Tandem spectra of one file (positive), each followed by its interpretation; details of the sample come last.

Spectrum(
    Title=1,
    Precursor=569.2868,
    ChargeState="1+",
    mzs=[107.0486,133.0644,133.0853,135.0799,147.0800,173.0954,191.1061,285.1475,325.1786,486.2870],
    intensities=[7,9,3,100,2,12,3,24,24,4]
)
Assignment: Tentatively CC(C)(c1ccc(O)cc1)c1ccc(OCC(O)COc2ccc(C(C)(C)c3ccc(OCC4CO4)cc3)cc2)cc1 or a related isomer (C36H40O6, [M+H]+). Class: Benzene and substituted derivatives. Confidence 0.51. RT = 720 s.
Chance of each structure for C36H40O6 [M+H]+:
  CC1(C)c2ccc(cc2)OCC(O)COc2ccc(cc2)C(C)(C)c2ccc(cc2)OCC(O)COc2ccc1cc2: 0.30
  CC(C)(c1ccc(O)cc1)c1ccc(OCC(O)COc2ccc(C(C)(C)c3ccc(OCC4CO4)cc3)cc2)cc1: 0.25
  not listed: 0.45
Peak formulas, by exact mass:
  107.0486 = C7H7O+
  133.0644 = C9H9O+
  135.0799 = C9H11O+
  173.0954 = C12H13O+
  285.1475 = C18H21O3+
  325.1786 = C21H25O3+

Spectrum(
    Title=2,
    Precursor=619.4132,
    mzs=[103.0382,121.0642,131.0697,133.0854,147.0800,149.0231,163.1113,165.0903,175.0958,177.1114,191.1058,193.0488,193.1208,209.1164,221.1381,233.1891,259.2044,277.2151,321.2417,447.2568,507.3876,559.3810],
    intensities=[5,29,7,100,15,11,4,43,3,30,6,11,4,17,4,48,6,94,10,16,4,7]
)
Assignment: Small ions: 103.0382 C4H7O3+. Candidate ion formulas, none certain: C31H59N2O10+ (100% of fragment height). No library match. RT = 723 s

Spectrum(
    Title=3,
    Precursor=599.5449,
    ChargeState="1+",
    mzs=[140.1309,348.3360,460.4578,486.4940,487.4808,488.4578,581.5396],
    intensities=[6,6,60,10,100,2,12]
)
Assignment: Composition C35H67N8+; not identified further. A better scan would help confirm this. RT = 727 s

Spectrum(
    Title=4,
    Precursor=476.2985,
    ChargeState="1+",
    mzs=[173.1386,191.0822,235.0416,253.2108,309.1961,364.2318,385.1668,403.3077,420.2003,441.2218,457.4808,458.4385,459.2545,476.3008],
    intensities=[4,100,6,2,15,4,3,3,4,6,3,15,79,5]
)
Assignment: Composition C27H42NO6+; not identified further. A better scan would help confirm this. Much of the strong signal is not assigned to this ion. RT = 728 s

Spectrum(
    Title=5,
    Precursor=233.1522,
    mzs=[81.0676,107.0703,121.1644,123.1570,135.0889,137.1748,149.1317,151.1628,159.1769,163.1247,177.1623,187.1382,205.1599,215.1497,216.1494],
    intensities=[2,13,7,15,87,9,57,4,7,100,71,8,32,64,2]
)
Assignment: Likely formula C15H20O2 ([M+H]+, ion C15H21O2+). Much of the strong signal is not assigned to this ion. RT = 729 s

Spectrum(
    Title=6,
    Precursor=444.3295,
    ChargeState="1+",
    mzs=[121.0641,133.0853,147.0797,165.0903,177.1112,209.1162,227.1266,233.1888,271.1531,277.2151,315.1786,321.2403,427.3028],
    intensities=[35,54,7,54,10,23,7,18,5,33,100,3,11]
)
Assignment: Likely CC(C)(C)CC(C)(C)c1ccc(OCCOCCOCCOCCOCCO)cc1 (C24H42O6, [M+NH4]+). Class: Benzene and substituted derivatives. Confidence 0.71. RT = 734 s.
Chance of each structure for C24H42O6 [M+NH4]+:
  CC(C)(C)CC(C)(C)c1ccc(OCCOCCOCCOCCOCCO)cc1: 0.71
  CCCCCC(C)(C)c1ccc(OCCOCCOCCOCCOCCO)cc1: 0.04
  not listed: 0.25
Peak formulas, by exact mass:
  121.0641 = C8H9O+
  147.0797 = C10H11O+
  165.0903 = C10H13O2+
  209.1162 = C12H17O3+
  227.1266 = C12H19O4+
  233.1888 = C16H25O+ (*CCOc1ccc(C(C)(C)CC(C)(C)C)cc1)
  271.1531 = C14H23O5+
  315.1786 = C16H27O6+ (*c1ccc(OCCOCCOCCOCCOCCO)cc1)
  427.3028 = C24H43O6+ (NH3 lost)

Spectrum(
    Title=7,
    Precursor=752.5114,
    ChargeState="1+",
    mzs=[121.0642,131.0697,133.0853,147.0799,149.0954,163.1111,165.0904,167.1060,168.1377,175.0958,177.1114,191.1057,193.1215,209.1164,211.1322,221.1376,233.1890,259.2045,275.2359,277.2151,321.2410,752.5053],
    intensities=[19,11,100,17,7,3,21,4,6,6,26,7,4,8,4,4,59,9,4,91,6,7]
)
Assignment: Tentatively CC(C)(C)CC(C)(C)c1ccc(OCCOCCOCCOCCOCCOCCOCCOCCOCCOCCOCCOCCO)cc1 or a related isomer (C38H70O13, [M+NH4]+). Confidence 0.51. RT = 735 s.
Chance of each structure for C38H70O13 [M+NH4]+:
  CC(C)(C)CC(C)(C)c1ccc(OCCOCCOCCOCCOCCOCCOCCOCCOCCOCCOCCOCCO)cc1: 0.25
  CCCCCCCCc1ccc(OCCOCCOCCOCCOCCOCCOCCOCCOCCOCCOCCOCCO)cc1: 0.17
  not listed: 0.58
Peak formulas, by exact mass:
  121.0642 = C8H9O+
  131.0697 = C6H11O3+
  133.0853 = C6H13O3+
  147.0799 = C10H11O+
  149.0954 = C10H13O+
  165.0904 = C10H13O2+
  168.1377 = C10H18NO+
  175.0958 = C8H15O4+
  177.1114 = C8H17O4+
  191.1057 = C12H15O2+
  209.1164 = C12H17O3+
  211.1322 = C12H19O3+
  233.1890 = C16H25O+
  259.2045 = C18H27O+
  277.2151 = C18H29O2+
  321.2410 = C20H33O3+
  752.5053 = C38H74NO13+ precursor

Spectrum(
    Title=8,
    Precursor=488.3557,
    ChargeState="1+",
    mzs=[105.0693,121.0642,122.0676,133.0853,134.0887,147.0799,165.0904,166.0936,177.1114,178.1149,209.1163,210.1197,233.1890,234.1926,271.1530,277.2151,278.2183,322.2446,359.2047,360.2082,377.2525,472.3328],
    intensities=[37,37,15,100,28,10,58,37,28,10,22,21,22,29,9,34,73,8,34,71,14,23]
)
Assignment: [M+NH4]+ of C26H46O7; best candidate, uncertain: CC(C)(C)CC(C)(C)c1ccc(OCCOCCOCCOCCOCCOCCO)cc1. Confidence 0.64. RT = 736 s.
Chance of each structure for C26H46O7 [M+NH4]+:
  CC(C)(C)CC(C)(C)c1ccc(OCCOCCOCCOCCOCCOCCO)cc1: 0.64
  not listed: 0.36
Peak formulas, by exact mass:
  105.0693 = C8H9+
  121.0642 = C8H9O+
  147.0799 = C10H11O+
  165.0904 = C10H13O2+
  209.1163 = C12H17O3+
  233.1890 = C16H25O+
  271.1530 = C14H23O5+
  359.2047 = C18H31O7+
  377.2525 = C19H37O7+

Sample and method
Sample origin: Homo sapiens
Mass spectrometer: LTQ Orbitrap Velos
Study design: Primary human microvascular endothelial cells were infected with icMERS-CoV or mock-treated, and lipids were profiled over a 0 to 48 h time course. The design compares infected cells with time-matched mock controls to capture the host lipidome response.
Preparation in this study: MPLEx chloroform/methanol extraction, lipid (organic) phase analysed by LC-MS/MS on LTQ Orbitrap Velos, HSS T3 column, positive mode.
Time: 36 h
Treatment: icMERS-CoV infection
Extract: MPLEx chloroform phase (lipids)
Material: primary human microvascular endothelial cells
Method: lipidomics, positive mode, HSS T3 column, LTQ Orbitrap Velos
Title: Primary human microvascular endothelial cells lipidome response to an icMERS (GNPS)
